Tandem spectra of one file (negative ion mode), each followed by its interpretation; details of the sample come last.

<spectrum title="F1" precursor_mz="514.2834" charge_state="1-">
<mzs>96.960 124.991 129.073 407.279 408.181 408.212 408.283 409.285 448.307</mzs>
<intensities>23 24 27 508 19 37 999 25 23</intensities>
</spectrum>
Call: Tentative composition C26H44NO7S-. A better scan would help confirm this. RT 4.5 min. Energy setting: 30.

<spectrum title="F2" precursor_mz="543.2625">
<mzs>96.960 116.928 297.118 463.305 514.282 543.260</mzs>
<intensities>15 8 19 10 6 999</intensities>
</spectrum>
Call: C27H43O9S-; most likely C27H44O9S as [M-H]-. No structure assigned. A better scan would help confirm this. (p = 0.72). RT 4.5 min. Energy setting: 30.
Fragment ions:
- 96.960 HO4S-
- 297.118 C11H21O9-
- 463.305 C27H43O6-
- 543.260 C27H43O9S- (precursor)

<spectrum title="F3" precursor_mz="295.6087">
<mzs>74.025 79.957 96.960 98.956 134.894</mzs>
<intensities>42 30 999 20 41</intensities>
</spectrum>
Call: Reads as inorganic or metal-containing ion. (p = 0.80). RT 4.6 min. Energy setting: 30.

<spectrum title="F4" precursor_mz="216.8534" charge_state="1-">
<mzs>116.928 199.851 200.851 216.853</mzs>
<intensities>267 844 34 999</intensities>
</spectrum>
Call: Reads as inorganic or metal-containing ion. (p = 0.80). RT 4.6 min. Energy setting: 30.

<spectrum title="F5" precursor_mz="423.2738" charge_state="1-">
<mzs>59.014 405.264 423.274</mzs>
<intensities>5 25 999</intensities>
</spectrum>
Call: C24H39O6-; most likely C24H40O6 as [M-H]-. No structure assigned. (p = 0.72). RT 4.5 min. Energy setting: 30.
Fragment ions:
- 59.014 C2H3O2-
- 405.264 C24H37O5-
- 423.274 C24H39O6- (precursor)

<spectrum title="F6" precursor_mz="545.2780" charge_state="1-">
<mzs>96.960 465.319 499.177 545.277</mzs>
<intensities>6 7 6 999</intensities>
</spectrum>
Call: Composition C27H45O9S-; not identified further. A better scan would help confirm this. RT 4.5 min. Energy setting: 30.

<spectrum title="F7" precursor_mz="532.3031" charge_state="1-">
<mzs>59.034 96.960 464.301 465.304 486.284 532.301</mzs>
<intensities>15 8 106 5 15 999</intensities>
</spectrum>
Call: Tentative composition C27H47ClNO7-. Another ion of the same compound would help confirm this. (p = 0.82). RT 4.5 min. Energy setting: 30.
Fragment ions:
- 464.301 C26H42NO6-
- 532.301 C27H47ClNO7- (precursor)

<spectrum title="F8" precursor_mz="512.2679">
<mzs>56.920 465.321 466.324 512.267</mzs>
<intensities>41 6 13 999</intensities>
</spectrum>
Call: Tentative composition C26H42NO7S-. Possibly formed in the source. RT 4.5 min. Energy setting: 30.

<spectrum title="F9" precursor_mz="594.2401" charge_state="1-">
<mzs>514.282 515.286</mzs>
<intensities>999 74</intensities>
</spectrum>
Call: C26H44NO10S2-; most likely C26H45NO10S2 as [M-H]-. No structure assigned. Likely class: Steroids and steroid derivatives. (p = 0.89). RT 4.5 min. Energy setting: 30.
Fragment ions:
- 514.282 C26H44NO7S-
Candidates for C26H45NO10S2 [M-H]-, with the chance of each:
- CC(CCC(=O)NCCS(=O)(=O)O)C1CCC2C3C(OS(=O)(=O)O)CC4CC(O)CCC4(C)C3CC(O)C12C, p=0.12
- CC(CCC(=O)NCCS(=O)(=O)O)C1CCC2C3C(OS(=O)(=O)O)C(O)C4CC(O)CCC4(C)C3CCC12C, p=0.10
- 3-Sulfocholyltaurine, CC(CCC(=O)NCCS(=O)(=O)O)C1CCC2C3C(O)CC4CC(OS(=O)(=O)O)CCC4(C)C3CC(O)C12C, p=0.10
- other, p=0.68

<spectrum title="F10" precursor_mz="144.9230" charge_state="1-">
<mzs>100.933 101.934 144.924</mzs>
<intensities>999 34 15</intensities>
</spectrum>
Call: Reads as inorganic or metal-containing ion. A better scan would help confirm this. (p = 0.78). RT 4.4 min. Energy setting: 30.

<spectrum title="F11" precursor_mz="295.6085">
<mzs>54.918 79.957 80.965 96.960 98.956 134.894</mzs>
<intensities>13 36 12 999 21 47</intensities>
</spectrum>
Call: Reads as inorganic or metal-containing ion. (p = 0.80). RT 4.5 min. Energy setting: 30.

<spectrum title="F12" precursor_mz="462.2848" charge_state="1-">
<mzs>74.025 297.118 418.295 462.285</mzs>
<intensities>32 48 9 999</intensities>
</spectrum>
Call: Tentative composition C26H40NO6-. A better scan would help confirm this. RT 4.5 min. Energy setting: 30.

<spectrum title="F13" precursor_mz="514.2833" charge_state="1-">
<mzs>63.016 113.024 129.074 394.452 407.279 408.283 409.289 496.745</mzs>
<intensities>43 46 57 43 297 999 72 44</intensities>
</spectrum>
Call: Tentative composition C26H44NO7S-. A better scan would help confirm this. RT 4.5 min. Energy setting: 30.

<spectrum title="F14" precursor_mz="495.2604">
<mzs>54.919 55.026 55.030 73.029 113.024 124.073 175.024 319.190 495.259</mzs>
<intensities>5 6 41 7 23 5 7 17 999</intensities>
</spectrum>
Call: Tentative composition C26H39O9-. Another ion of the same compound would help confirm this. RT 4.5 min. Energy setting: 30.

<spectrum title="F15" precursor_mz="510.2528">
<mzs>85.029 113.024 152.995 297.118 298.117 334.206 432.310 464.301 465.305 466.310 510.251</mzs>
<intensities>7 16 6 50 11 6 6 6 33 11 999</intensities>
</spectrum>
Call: No formula scored well. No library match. RT 4.5 min. Energy setting: 30.

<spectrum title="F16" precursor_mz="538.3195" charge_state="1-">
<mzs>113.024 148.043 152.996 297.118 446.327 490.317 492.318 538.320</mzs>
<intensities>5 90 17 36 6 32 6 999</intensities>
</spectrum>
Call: [M-H]- of C29H49NO6S; probably Met-CA, CSCCC(NC(=O)CCC(C)C1CCC2C3C(O)CC4CC(O)CCC4(C)C3CC(O)C12C)C(=O)O or a near isomer. Likely class: Steroids and steroid derivatives. (p = 0.84). RT 4.5 min. Energy setting: 30.
Fragment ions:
- 113.024 C5H5O3-
- 148.043 C5H10NO2S-
- 446.327 C27H44NO4-
- 490.317 C28H44NO6-
- 538.320 C29H48NO6S- (precursor)

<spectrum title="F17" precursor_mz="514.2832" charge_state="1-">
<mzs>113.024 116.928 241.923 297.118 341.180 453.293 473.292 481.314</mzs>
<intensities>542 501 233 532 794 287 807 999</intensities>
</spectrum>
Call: Tentative composition C26H44NO7S-. A better scan would help confirm this. Much of the strong signal is not assigned to this ion. RT 4.5 min. Energy setting: 30.

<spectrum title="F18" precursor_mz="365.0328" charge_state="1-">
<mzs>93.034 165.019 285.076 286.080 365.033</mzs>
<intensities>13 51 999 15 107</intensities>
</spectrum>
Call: C16H13O8S-; most likely C16H14O8S as [M-H]-. No structure assigned. (p = 0.80). RT 4.6 min. Energy setting: 30.
Fragment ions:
- 165.019 C8H5O4-
- 285.076 C16H13O5-
- 365.033 C16H13O8S- (precursor)

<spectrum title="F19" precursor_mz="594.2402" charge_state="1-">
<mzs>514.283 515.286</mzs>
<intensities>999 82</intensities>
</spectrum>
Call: C26H44NO10S2-; most likely C26H45NO10S2 as [M-H]-. No structure assigned. Likely class: Steroids and steroid derivatives. (p = 0.89). RT 4.6 min. Energy setting: 30.
Fragment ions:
- 514.283 C26H44NO7S-
Candidates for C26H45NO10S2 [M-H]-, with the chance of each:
- CC(CCC(=O)NCCS(=O)(=O)O)C1CCC2C3C(OS(=O)(=O)O)CC4CC(O)CCC4(C)C3CC(O)C12C, p=0.12
- CC(CCC(=O)NCCS(=O)(=O)O)C1CCC2C3C(OS(=O)(=O)O)C(O)C4CC(O)CCC4(C)C3CCC12C, p=0.10
- 3-Sulfocholyltaurine, CC(CCC(=O)NCCS(=O)(=O)O)C1CCC2C3C(O)CC4CC(OS(=O)(=O)O)CCC4(C)C3CC(O)C12C, p=0.10
- other, p=0.68

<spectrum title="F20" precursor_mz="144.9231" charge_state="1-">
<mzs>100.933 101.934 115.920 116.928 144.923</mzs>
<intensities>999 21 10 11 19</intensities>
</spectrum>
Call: Reads as inorganic or metal-containing ion. A better scan would help confirm this. (p = 0.78). RT 4.5 min. Energy setting: 30.

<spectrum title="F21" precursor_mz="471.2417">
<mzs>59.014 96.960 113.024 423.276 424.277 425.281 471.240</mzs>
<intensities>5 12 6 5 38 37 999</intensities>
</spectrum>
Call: Composition C24H39O7S-; not identified further. A better scan would help confirm this. RT 4.5 min. Energy setting: 30.

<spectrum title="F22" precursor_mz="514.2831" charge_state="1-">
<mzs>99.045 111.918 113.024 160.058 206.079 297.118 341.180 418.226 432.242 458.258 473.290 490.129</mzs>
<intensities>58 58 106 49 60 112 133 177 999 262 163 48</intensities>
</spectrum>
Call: Tentative composition C26H44NO7S-. A better scan would help confirm this. (p = 0.72). RT 4.4 min. Energy setting: 30.
Fragment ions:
- 99.045 C5H7O2-
- 113.024 C5H5O3-
- 418.226 C20H36NO6S-
- 432.242 C21H38NO6S-
- 458.258 C23H40NO6S-
Candidates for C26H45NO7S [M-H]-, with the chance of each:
- Taurocholic acid, CC(CCC(=O)NCCS(=O)(=O)O)C1CCC2C3C(O)CC4CC(O)CCC4(C)C3CC(O)C12C, p=0.12
- other, p=0.88

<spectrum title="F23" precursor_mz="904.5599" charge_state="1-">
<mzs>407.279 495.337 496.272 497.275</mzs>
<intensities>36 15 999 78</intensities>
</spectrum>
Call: Tentative composition C50H82NO11S-. Likely class: Steroids and steroid derivatives. (p = 0.60). RT 4.5 min. Energy setting: 30.
Fragment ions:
- 496.272 C26H42NO6S-
Candidates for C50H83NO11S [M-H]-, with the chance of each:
- CC(CCC(=O)OC1CCC2(C)C(C1)CC(O)C1C2CC(O)C2(C)C(C(C)CCC(=O)NCCS(=O)(=O)O)CCC12)C1CCC2C3C(O)CC4CC(O)CCC4(C)C3CC(O)C12C, p=0.18
- CC(CCC(=O)NCCS(=O)(=O)OC1CCC2(C)C(C1)CC(O)C1C2CC(O)C2(C)C(C(C)CCC(=O)O)CCC12)C1CCC2C3C(O)CC4CC(O)CCC4(C)C3CC(O)C12C, p=0.06
- other, p=0.76

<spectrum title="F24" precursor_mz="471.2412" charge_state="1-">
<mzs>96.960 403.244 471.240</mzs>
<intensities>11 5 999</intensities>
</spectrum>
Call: Tentatively Ursodeoxycholic acid 3-sulfate, CC(CCC(=O)O)C1CCC2C3C(O)CC4CC(OS(=O)(=O)O)CCC4(C)C3CCC12C or a related isomer (C24H40O7S, [M-H]-). Likely class: Steroids and steroid derivatives. A better scan would help confirm this. (p = 0.65). RT 4.6 min. Energy setting: 30.
Fragment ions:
- 96.960 HO4S-
- 471.240 C24H39O7S- (precursor)
Candidates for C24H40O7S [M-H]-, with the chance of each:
- Ursodeoxycholic acid 3-sulfate, CC(CCC(=O)O)C1CCC2C3C(O)CC4CC(OS(=O)(=O)O)CCC4(C)C3CCC12C, p=0.09
- 3-Ketopetromyzonol sulfate, CC(CCCOS(=O)(=O)O)C1CCC2C3C(O)CC4CC(=O)CCC4(C)C3CC(O)C12C, p=0.08
- CC(CCCOS(=O)(=O)O)C1CCCC2C1C(O)CC1C2C(O)CC2CC(=O)CCC21C, p=0.05
- deoxycholic acid 12-sulfate, CC(CCC(=O)O)C1CCC2C3CCC4CC(O)CCC4(C)C3CC(OS(=O)(=O)O)C12C, p=0.04
- other, p=0.74

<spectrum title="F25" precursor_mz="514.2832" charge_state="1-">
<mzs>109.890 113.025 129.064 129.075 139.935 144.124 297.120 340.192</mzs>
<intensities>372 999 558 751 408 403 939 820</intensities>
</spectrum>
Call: Tentative composition C26H44NO7S-. Possibly formed in the source. RT 4.5 min. Energy setting: 30.

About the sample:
Organism: Mus musculus
Acquired on: Thermo Orbitrap Exploris 120
Preparation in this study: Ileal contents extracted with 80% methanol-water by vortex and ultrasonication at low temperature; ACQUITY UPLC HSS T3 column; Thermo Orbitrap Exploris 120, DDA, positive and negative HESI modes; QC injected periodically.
Run details: strain: C57BL/6J; time: 8 weeks; material: ileal contents; dose: 0 mg/kg; extract: 80% methanol-water; treatment: saline control (gavage)
Dataset: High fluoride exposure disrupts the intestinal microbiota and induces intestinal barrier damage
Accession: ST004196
